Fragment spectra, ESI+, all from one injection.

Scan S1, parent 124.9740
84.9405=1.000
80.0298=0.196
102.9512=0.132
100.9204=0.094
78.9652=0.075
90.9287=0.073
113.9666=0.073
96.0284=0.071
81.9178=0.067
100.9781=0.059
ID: Likely inorganic or metal-containing ion. Estimated probability 0.65. RT = 1.1 min

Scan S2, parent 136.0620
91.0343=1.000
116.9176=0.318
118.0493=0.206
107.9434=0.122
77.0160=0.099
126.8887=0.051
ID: Tentative composition C5H6N5+. Some main peaks are unassigned, so the spectrum may be mixed. RT = 1.7 min

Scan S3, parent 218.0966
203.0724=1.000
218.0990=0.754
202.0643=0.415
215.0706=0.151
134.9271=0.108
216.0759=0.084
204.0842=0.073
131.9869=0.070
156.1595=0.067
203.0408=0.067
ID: Tentative formulas, best first: C16H12N+ 0.49. RT = 3.6 min

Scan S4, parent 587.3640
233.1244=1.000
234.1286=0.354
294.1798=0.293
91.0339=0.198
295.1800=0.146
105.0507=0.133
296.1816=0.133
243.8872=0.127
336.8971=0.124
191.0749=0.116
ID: Tentative composition C40H47N2O2+. This scan alone may not settle the call. Some main peaks are unassigned, so the spectrum may be mixed. RT = 3.7 min

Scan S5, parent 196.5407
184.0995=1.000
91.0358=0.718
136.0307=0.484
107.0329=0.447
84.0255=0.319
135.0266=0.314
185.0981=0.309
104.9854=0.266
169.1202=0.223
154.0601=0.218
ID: Unassigned. RT = 4.7 min

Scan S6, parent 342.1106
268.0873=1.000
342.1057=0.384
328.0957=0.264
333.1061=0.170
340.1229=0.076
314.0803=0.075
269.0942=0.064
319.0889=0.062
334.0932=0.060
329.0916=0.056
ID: Tentative formulas, best first: C15H21NO6P+ 0.17. RT = 5.1 min

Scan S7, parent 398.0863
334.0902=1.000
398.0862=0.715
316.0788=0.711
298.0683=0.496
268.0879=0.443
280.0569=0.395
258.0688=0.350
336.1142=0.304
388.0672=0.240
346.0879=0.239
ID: Tentative formulas, best first: C21H17FNO4S+ 0.42. RT = 5.1 min

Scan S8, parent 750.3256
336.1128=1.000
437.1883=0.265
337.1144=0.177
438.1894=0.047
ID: Tentative formulas, best first: C44H48NO10+ 0.13. RT = 5.3 min

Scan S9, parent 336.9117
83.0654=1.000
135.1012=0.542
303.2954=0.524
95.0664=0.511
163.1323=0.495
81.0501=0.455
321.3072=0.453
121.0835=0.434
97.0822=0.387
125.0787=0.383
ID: Fragments with one fitting formula: 135.1012 C6H15O3+. RT = 6.4 min

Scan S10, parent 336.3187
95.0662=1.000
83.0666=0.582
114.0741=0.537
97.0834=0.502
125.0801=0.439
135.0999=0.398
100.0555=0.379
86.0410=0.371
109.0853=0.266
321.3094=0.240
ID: Unknown. RT = 6.7 min

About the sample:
Acquired on: maXis
Study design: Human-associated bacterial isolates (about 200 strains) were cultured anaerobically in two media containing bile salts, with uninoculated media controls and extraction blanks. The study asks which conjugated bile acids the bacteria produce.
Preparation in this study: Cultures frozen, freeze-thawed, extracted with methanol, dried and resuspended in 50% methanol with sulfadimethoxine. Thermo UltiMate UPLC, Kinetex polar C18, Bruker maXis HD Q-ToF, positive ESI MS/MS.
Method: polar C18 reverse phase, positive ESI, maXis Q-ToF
Run type: pooled QC
Data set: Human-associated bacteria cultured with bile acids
